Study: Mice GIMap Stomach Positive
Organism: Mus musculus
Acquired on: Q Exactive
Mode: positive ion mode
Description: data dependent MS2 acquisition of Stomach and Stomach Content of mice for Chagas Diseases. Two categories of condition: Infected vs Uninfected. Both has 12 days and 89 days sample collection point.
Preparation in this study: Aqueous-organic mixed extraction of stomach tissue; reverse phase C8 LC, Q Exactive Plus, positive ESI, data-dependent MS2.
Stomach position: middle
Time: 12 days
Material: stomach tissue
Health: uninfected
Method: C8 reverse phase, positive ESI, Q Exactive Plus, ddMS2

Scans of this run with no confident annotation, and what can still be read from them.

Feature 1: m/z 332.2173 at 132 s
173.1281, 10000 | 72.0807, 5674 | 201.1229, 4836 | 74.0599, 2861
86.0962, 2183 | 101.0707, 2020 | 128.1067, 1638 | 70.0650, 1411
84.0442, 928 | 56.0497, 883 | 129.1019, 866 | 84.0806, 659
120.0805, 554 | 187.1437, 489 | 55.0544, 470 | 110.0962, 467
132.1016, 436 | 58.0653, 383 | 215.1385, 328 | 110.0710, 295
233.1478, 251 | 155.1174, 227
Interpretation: C15H30N3O5+; most likely C15H29N3O5 as [M+H]+. No structure assigned.
Possible structures for C15H29N3O5 [M+H]+ (probability): Thr-Val-Leu, CC(C)CC(NC(=O)C(NC(=O)C(N)C(C)O)C(C)C)C(=O)O (0.20) | Thr-Val-Ile, CCC(C)C(NC(=O)C(NC(=O)C(N)C(C)O)C(C)C)C(=O)O (0.14) | something else (0.66)
Peak assignments: 55.0544: C4H7+ | 56.0497: C3H6N+ | 70.0650: C4H8N+ | 72.0807: C4H10N+ | 74.0599: C3H8NO+ | 84.0442: C4H6NO+ | 84.0806: C5H10N+ | 86.0962: C5H12N+ | 101.0707: C4H9N2O+ | 110.0962: C7H12N+ | 120.0805: C8H10N+ | 128.1067: C7H14NO+ | 129.1019: C6H13N2O+ | 132.1016: C6H14NO2+ | 173.1281: C8H17N2O2+ | 187.1437: C9H19N2O2+ | 201.1229: C9H17N2O3+

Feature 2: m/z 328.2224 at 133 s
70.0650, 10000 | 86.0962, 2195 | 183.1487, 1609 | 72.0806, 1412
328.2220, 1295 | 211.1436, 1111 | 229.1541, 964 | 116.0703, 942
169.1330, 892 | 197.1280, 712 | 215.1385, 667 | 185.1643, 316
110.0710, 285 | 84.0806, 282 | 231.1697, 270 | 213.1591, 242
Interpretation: Tentatively CCC(C)C(NC(=O)C1CCCN1C(=O)C(N)C(C)C)C(=O)O or a related isomer (C16H29N3O4, [M+H]+).
Possible structures for C16H29N3O4 [M+H]+ (probability): Ile-Pro-Val, CCC(C)C(N)C(=O)N1CCCC1C(=O)NC(C(=O)O)C(C)C (0.28) | Leu-Pro-Val, CC(C)CC(N)C(=O)N1CCCC1C(=O)NC(C(=O)O)C(C)C (0.10) | CCC(C)C(NC(=O)C1CCCN1C(=O)C(N)C(C)C)C(=O)O (0.03) | something else (0.59)
Peak assignments: 70.0650: C4H8N+ | 72.0806: C4H10N+ | 86.0962: C5H12N+ | 116.0703: C5H10NO2+ | 169.1330: C9H17N2O+ | 183.1487: C10H19N2O+ | 197.1280: C10H17N2O2+ | 211.1436: C11H19N2O2+ | 215.1385: C10H19N2O3+ | 229.1541: C11H21N2O3+ | 328.2220: C16H30N3O4+ precursor

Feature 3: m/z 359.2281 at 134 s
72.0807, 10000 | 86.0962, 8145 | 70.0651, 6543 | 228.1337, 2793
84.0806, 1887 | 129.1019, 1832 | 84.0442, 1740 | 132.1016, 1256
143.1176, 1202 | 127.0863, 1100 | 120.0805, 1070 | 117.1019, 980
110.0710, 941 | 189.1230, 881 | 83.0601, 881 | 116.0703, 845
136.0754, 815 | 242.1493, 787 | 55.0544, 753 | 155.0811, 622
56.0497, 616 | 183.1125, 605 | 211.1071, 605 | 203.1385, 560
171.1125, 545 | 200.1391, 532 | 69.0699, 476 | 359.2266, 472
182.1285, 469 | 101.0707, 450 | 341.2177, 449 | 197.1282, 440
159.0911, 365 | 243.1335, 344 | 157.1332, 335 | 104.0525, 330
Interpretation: C16H31N4O5+; most likely C16H30N4O5 as [M+H]+. No structure assigned.
Peak assignments: 55.0544: C4H7+ | 56.0497: C3H6N+ | 69.0699: C5H9+ | 70.0651: C4H8N+ | 72.0807: C4H10N+ | 83.0601: C4H7N2+ | 84.0442: C4H6NO+ | 84.0806: C5H10N+ | 86.0962: C5H12N+ | 101.0707: C4H9N2O+ | 110.0710: C5H8N3+ | 116.0703: C5H10NO2+ | 117.1019: C5H13N2O+ | 120.0805: C8H10N+ | 127.0863: C6H11N2O+ | 129.1019: C6H13N2O+ | 132.1016: C6H14NO2+ | 136.0754: C8H10NO+ | 143.1176: C7H15N2O+ | 155.0811: C7H11N2O2+ | 171.1125: C8H15N2O2+ | 182.1285: C9H16N3O+ | 183.1125: C9H15N2O2+ | 189.1230: C8H17N2O3+ | 197.1282: C10H17N2O2+ | 200.1391: C9H18N3O2+ | 203.1385: C9H19N2O3+ | 211.1071: C10H15N2O3+ | 228.1337: C10H18N3O3+ | 242.1493: C11H20N3O3+ | 341.2177: C16H29N4O4+ | 359.2266: C16H31N4O5+ precursor

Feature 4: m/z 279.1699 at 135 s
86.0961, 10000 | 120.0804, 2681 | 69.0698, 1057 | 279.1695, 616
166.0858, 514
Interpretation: Tentatively H-Leu-Phe-OH, CC(C)CC(N)C(=O)NC(Cc1ccccc1)C(=O)O or a related isomer (C15H22N2O3, [M+H]+). Likely class: Carboxylic acids and derivatives.
Possible structures for C15H22N2O3 [M+H]+ (probability): H-Leu-Phe-OH, CC(C)CC(N)C(=O)NC(Cc1ccccc1)C(=O)O (0.53) | H-Ile-Phe, CCC(C)C(N)C(=O)NC(Cc1ccccc1)C(=O)O (0.06) | something else (0.41)
Peak assignments: 69.0698: C5H9+ | 86.0961: C5H12N+ | 120.0804: C8H10N+ | 166.0858: C9H12NO2+ | 279.1695: C15H23N2O3+ precursor

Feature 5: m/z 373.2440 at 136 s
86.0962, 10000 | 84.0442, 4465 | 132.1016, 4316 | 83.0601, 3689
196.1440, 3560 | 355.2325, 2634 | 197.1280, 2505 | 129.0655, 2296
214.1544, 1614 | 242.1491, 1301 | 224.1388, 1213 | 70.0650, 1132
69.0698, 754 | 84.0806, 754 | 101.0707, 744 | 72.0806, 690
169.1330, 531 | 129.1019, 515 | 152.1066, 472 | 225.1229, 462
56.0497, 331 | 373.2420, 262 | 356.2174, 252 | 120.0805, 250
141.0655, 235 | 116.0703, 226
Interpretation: Tentatively Gln-Leu-Ile, CCC(C)C(NC(=O)C(CC(C)C)NC(=O)C(N)CCC(N)=O)C(=O)O or a related isomer (C17H32N4O5, [M+H]+).
Possible structures for C17H32N4O5 [M+H]+ (probability): Gln-Ile-Leu, CCC(C)C(NC(=O)C(N)CCC(N)=O)C(=O)NC(CC(C)C)C(=O)O (0.08) | Gln-Leu-Ile, CCC(C)C(NC(=O)C(CC(C)C)NC(=O)C(N)CCC(N)=O)C(=O)O (0.05) | Gln-Leu-Leu, CC(C)CC(NC(=O)C(CC(C)C)NC(=O)C(N)CCC(N)=O)C(=O)O (0.05) | something else (0.82)
Peak assignments: 69.0698: C5H9+ | 70.0650: C4H8N+ | 72.0806: C4H10N+ | 83.0601: C4H7N2+ | 84.0442: C4H6NO+ | 84.0806: C5H10N+ | 86.0962: C5H12N+ | 101.0707: C4H9N2O+ | 129.0655: C5H9N2O2+ | 129.1019: C6H13N2O+ | 132.1016: C6H14NO2+ | 152.1066: C9H14NO+ | 169.1330: C9H17N2O+ | 196.1440: C10H18N3O+ | 197.1280: C10H17N2O2+ | 214.1544: C10H20N3O2+ | 224.1388: C11H18N3O2+ | 225.1229: C11H17N2O3+ | 242.1491: C11H20N3O3+ | 355.2325: C17H31N4O4+ | 373.2420: C17H33N4O5+ precursor

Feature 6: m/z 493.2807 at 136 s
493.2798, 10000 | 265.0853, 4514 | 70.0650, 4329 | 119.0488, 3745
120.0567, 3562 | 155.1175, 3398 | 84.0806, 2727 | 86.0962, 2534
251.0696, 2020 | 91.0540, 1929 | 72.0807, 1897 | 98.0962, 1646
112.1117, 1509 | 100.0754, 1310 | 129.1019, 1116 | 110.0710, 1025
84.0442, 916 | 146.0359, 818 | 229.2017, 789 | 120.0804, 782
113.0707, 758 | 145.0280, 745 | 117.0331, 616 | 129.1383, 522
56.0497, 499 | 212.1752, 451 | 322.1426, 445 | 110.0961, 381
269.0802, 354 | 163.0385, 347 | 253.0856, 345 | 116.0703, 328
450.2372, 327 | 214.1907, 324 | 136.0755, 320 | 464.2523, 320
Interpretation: Best ion formula, uncertain: C28H37N4O4+.
Possible structures for C28H36N4O4 [M+H]+ (probability): O=C1C2c3cc(ccc3OC2c2ccc(O)cc2)C2CC(O)=NCCCN1CCCCNCCCN2 (0.18) | O=C1CC2NCCCNCCCCN(CCCN1)C(=O)C=Cc1ccc(O)c(c1)Oc1ccc2cc1 (0.14) | O=C1CC2NCCCNCCCCN(CCCN1)C(=O)C1c3c(cccc32)OC1c1ccc(O)cc1 (0.04) | something else (0.64)
Peak assignments: 56.0497: C3H6N+ | 70.0650: C4H8N+ | 72.0807: C4H10N+ | 84.0442: C4H6NO+ | 84.0806: C5H10N+ | 86.0962: C5H12N+ | 91.0540: C7H7+ | 98.0962: C6H12N+ | 100.0754: C5H10NO+ | 110.0710: C5H8N3+ | 110.0961: C7H12N+ | 112.1117: C7H14N+ | 113.0707: C5H9N2O+ | 116.0703: C5H10NO2+ | 117.0331: C8H5O+ | 119.0488: C8H7O+ | 120.0567: C8H8O+• | 120.0804: C8H10N+ | 129.1019: C6H13N2O+ | 129.1383: C7H17N2+ | 136.0755: C8H10NO+ | 145.0280: C9H5O2+ | 146.0359: C9H6O2+• | 155.1175: C8H15N2O+ | 163.0385: C9H7O3+ | 212.1752: C11H22N3O+ | 214.1907: C11H24N3O+ | 229.2017: C11H25N4O+ | 251.0696: C16H11O3+ | 253.0856: C16H13O3+ | 265.0853: C17H13O3+ | 269.0802: C16H13O4+ | 322.1426: C20H20NO3+ | 450.2372: C26H32N3O4+ | 464.2523: C27H34N3O4+ | 493.2798: C28H37N4O4+ precursor

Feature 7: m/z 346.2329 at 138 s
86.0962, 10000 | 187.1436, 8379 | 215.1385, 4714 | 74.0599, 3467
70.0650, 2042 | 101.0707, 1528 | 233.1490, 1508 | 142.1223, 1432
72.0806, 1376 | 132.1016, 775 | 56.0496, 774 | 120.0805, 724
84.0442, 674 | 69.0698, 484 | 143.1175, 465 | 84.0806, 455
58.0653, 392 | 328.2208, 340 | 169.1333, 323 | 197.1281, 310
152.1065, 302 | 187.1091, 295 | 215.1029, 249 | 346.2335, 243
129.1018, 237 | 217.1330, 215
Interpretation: Tentatively Thr-Leu-Ile, CCC(C)C(NC(=O)C(CC(C)C)NC(=O)C(N)C(C)O)C(=O)O or a related isomer (C16H31N3O5, [M+H]+). Likely class: Polypeptides.
Possible structures for C16H31N3O5 [M+H]+ (probability): Thr-Ile-Ile, CCC(C)C(NC(=O)C(NC(=O)C(N)C(C)O)C(C)CC)C(=O)O (0.13) | Thr-Ile-Leu, CCC(C)C(NC(=O)C(N)C(C)O)C(=O)NC(CC(C)C)C(=O)O (0.07) | Thr-Leu-Ile, CCC(C)C(NC(=O)C(CC(C)C)NC(=O)C(N)C(C)O)C(=O)O (0.05) | something else (0.75)
Peak assignments: 56.0496: C3H6N+ | 69.0698: C5H9+ | 70.0650: C4H8N+ | 72.0806: C4H10N+ | 74.0599: C3H8NO+ | 84.0442: C4H6NO+ | 84.0806: C5H10N+ | 86.0962: C5H12N+ | 101.0707: C4H9N2O+ | 120.0805: C8H10N+ | 132.1016: C6H14NO2+ | 142.1223: C8H16NO+ | 143.1175: C7H15N2O+ | 187.1436: C9H19N2O2+ | 215.1385: C10H19N2O3+ | 233.1490: C10H21N2O4+ | 346.2335: C16H32N3O5+ precursor

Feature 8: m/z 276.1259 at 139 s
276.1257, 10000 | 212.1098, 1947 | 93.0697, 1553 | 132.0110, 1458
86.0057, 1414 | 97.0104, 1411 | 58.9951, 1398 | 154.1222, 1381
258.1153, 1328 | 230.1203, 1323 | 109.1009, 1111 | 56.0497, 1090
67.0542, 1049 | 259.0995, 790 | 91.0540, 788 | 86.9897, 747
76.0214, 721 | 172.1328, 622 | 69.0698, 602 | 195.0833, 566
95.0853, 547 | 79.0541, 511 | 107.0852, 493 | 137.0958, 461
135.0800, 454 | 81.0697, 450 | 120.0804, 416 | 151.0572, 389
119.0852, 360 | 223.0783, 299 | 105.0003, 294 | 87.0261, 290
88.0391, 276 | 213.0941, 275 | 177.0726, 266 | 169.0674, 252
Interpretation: [M+H]+ of C12H21NO4S; best candidate, uncertain: 2-(7-carboxyheptyl)-1,3-thiazolidine-4-carboxylic acid, O=C(O)CCCCCCCC1NC(C(=O)O)CS1. Likely class: Carboxylic acids and derivatives.
Possible structures for C12H21NO4S [M+H]+ (probability): 2-(7-carboxyheptyl)-1,3-thiazolidine-4-carboxylic acid, O=C(O)CCCCCCCC1NC(C(=O)O)CS1 (0.68) | something else (0.32)
Peak assignments: 56.0497: C3H6N+ | 58.9951: C2H3S+ | 67.0542: C5H7+ | 69.0698: C5H9+ | 76.0214: C2H6NS+ | 79.0541: C6H7+ | 81.0697: C6H9+ | 86.0057: C3H4NS+ | 86.9897: C3H3OS+ | 87.0261: C4H7S+ | 88.0391: C3H6NO2+ | 91.0540: C7H7+ | 93.0697: C7H9+ | 95.0853: C7H11+ | 97.0104: C5H5S+ | 105.0003: C3H5O2S+ | 107.0852: C8H11+ | 109.1009: C8H13+ | 119.0852: C9H11+ | 120.0804: C8H10N+ | 132.0110: C4H6NO2S+ | 135.0800: C9H11O+ | 137.0958: C9H13O+ | 151.0572: C9H11S+ | 154.1222: C9H16NO+ | 169.0674: C9H13OS+ | 172.1328: C9H18NO2+ | 177.0726: C11H13S+ | 195.0833: C11H15OS+ | 212.1098: C11H18NOS+ | 213.0941: C11H17O2S+ | 223.0783: C12H15O2S+ | 230.1203: C11H20NO2S+ | 258.1153: C12H20NO3S+ | 259.0995: C12H19O4S+ | 276.1257: C12H22NO4S+ precursor

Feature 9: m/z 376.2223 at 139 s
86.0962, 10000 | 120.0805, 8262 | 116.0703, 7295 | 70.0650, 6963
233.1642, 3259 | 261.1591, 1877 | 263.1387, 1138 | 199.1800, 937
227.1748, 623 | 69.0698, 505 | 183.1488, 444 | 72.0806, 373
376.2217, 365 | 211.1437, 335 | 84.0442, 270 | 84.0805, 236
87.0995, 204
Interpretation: Tentatively Leu-Phe-Pro, CC(C)CC(N)C(=O)NC(Cc1ccccc1)C(=O)N1CCCC1C(=O)O or a related isomer (C20H29N3O4, [M+H]+).
Possible structures for C20H29N3O4 [M+H]+ (probability): Leu-Phe-Pro, CC(C)CC(N)C(=O)NC(Cc1ccccc1)C(=O)N1CCCC1C(=O)O (0.25) | Ile-Phe-Pro, CCC(C)C(N)C(=O)NC(Cc1ccccc1)C(=O)N1CCCC1C(=O)O (0.09) | Phe-Leu-Pro, CC(C)CC(NC(=O)C(N)Cc1ccccc1)C(=O)N1CCCC1C(=O)O (0.04) | Phe-Ile-Pro, CCC(C)C(NC(=O)C(N)Cc1ccccc1)C(=O)N1CCCC1C(=O)O (0.04) | something else (0.58)
Peak assignments: 69.0698: C5H9+ | 70.0650: C4H8N+ | 86.0962: C5H12N+ | 116.0703: C5H10NO2+ | 120.0805: C8H10N+ | 183.1488: C10H19N2O+ | 199.1800: C11H23N2O+ | 227.1748: C12H23N2O2+ | 233.1642: C14H21N2O+ | 261.1591: C15H21N2O2+ | 263.1387: C14H19N2O3+ | 376.2217: C20H30N3O4+ precursor

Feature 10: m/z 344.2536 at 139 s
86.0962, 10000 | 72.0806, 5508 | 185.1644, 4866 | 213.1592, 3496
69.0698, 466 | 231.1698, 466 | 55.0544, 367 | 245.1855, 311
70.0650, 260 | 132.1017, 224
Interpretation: Tentatively Val-Leu-Ile, CCC(C)C(NC(=O)C(CC(C)C)NC(=O)C(N)C(C)C)C(=O)O or a related isomer (C17H33N3O4, [M+H]+). Likely class: Polypeptides.
Possible structures for C17H33N3O4 [M+H]+ (probability): Val-Ile-Ile, CCC(C)C(NC(=O)C(NC(=O)C(N)C(C)C)C(C)CC)C(=O)O (0.06) | Val-Ile-Leu, CCC(C)C(NC(=O)C(N)C(C)C)C(=O)NC(CC(C)C)C(=O)O (0.04) | Val-Leu-Ile, CCC(C)C(NC(=O)C(CC(C)C)NC(=O)C(N)C(C)C)C(=O)O (0.03) | something else (0.87)
Peak assignments: 69.0698: C5H9+ | 72.0806: C4H10N+ | 86.0962: C5H12N+ | 185.1644: C10H21N2O+ | 213.1592: C11H21N2O2+ | 231.1698: C11H23N2O3+

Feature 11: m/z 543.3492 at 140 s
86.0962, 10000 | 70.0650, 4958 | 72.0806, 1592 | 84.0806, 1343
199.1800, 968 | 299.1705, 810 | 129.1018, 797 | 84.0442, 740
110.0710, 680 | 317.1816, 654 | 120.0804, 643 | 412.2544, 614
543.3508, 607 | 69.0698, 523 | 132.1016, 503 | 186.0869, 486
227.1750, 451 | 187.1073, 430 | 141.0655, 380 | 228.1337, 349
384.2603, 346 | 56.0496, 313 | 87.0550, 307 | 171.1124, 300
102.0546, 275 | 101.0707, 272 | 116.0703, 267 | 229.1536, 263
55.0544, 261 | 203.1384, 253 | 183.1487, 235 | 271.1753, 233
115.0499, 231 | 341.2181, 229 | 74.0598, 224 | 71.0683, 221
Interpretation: Low-mass fragments fit 132.1016 C6H14NO2+, 129.1018 C6H13N2O+, 120.0804 C8H10N+, 110.0710 C5H8N3+, 86.0962 C5H12N+, 84.0806 C5H10N+, 84.0442 C4H6NO+, 72.0806 C4H10N+, 70.0650 C4H8N+, 69.0698 C5H9+. No formula scored well. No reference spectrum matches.

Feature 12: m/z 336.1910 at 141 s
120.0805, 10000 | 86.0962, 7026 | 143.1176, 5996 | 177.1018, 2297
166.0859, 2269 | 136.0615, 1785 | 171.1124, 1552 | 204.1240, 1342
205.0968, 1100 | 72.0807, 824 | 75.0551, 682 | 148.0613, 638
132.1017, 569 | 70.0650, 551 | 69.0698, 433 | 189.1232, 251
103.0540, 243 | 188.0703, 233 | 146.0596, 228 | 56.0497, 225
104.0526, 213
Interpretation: Tentatively Gly-Leu-Phe, CC(C)CC(NC(=O)CN)C(=O)NC(Cc1ccccc1)C(=O)O or a related isomer (C17H25N3O4, [M+H]+).
Possible structures for C17H25N3O4 [M+H]+ (probability): Gly-Ile-Phe, CCC(C)C(NC(=O)CN)C(=O)NC(Cc1ccccc1)C(=O)O (0.22) | Gly-Leu-Phe, CC(C)CC(NC(=O)CN)C(=O)NC(Cc1ccccc1)C(=O)O (0.19) | something else (0.59)
Peak assignments: 69.0698: C5H9+ | 70.0650: C4H8N+ | 72.0807: C4H10N+ | 75.0551: C2H7N2O+ | 86.0962: C5H12N+ | 120.0805: C8H10N+ | 132.1017: C6H14NO2+ | 143.1176: C7H15N2O+ | 166.0859: C9H12NO2+ | 171.1124: C8H15N2O2+ | 177.1018: C10H13N2O+ | 205.0968: C11H13N2O2+

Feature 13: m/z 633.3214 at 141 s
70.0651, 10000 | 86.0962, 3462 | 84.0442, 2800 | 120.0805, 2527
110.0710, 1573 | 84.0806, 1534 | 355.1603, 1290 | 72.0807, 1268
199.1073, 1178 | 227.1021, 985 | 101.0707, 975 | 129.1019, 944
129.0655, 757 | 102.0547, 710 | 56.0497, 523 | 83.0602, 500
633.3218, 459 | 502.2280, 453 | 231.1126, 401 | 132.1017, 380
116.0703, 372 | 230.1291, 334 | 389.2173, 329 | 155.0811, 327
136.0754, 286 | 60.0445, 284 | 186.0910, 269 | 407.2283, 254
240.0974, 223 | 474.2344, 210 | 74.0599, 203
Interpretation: Low-mass fragments fit 129.1019 C6H13N2O+, 129.0655 C5H9N2O2+, 120.0805 C8H10N+, 110.0710 C5H8N3+, 102.0547 C4H8NO2+, 101.0707 C4H9N2O+, 86.0962 C5H12N+, 84.0806 C5H10N+, 84.0442 C4H6NO+, 72.0807 C4H10N+, 70.0651 C4H8N+, 56.0497 C3H6N+. No formula scored well. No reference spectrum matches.

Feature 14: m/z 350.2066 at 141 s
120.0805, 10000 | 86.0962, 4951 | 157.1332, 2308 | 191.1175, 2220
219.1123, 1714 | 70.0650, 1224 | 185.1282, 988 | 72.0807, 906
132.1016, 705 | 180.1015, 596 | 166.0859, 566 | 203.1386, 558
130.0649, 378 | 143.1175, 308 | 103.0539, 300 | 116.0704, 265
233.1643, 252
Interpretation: Tentatively Ala-Phe-Ile, CCC(C)C(NC(=O)C(Cc1ccccc1)NC(=O)C(C)N)C(=O)O or a related isomer (C18H27N3O4, [M+H]+).
Possible structures for C18H27N3O4 [M+H]+ (probability): Ala-Phe-Leu, CC(C)CC(NC(=O)C(Cc1ccccc1)NC(=O)C(C)N)C(=O)O (0.16) | Ala-Phe-Ile, CCC(C)C(NC(=O)C(Cc1ccccc1)NC(=O)C(C)N)C(=O)O (0.12) | something else (0.72)
Peak assignments: 70.0650: C4H8N+ | 72.0807: C4H10N+ | 86.0962: C5H12N+ | 120.0805: C8H10N+ | 132.1016: C6H14NO2+ | 157.1332: C8H17N2O+ | 166.0859: C9H12NO2+ | 180.1015: C10H14NO2+ | 185.1282: C9H17N2O2+ | 191.1175: C11H15N2O+ | 203.1386: C9H19N2O3+ | 219.1123: C12H15N2O2+

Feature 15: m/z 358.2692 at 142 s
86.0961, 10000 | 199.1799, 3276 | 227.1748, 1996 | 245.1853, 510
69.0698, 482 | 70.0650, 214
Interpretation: C18H36N3O4+; most likely C18H35N3O4 as [M+H]+. No structure assigned.
Possible structures for C18H35N3O4 [M+H]+ (probability): Leu-leu-leu, CC(C)CC(N)C(=O)NC(CC(C)C)C(=O)NC(CC(C)C)C(=O)O (0.15) | Ile-Ile-Ile, CCC(C)C(N)C(=O)NC(C(=O)NC(C(=O)O)C(C)CC)C(C)CC (0.04) | something else (0.81)
Peak assignments: 69.0698: C5H9+ | 86.0961: C5H12N+ | 199.1799: C11H23N2O+ | 227.1748: C12H23N2O2+ | 245.1853: C12H25N2O3+

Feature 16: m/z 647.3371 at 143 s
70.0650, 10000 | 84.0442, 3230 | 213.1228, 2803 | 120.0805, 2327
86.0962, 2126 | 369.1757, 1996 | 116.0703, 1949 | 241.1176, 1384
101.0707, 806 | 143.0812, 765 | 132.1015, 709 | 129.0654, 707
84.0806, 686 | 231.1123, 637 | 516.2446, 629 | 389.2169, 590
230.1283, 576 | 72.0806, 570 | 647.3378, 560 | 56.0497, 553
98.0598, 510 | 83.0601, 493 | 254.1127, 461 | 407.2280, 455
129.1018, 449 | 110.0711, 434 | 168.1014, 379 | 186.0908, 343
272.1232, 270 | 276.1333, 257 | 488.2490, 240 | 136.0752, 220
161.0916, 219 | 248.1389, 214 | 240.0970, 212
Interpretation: Low-mass fragments fit 143.0812 C6H11N2O2+, 132.1015 C6H14NO2+, 129.0654 C5H9N2O2+, 120.0805 C8H10N+, 116.0703 C5H10NO2+, 101.0707 C4H9N2O+, 98.0598 C5H8NO+, 86.0962 C5H12N+, 84.0806 C5H10N+, 84.0442 C4H6NO+, 72.0806 C4H10N+, 70.0650 C4H8N+, 56.0497 C3H6N+. Formula candidates: C30H51N2O13+ 0.23. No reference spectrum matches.
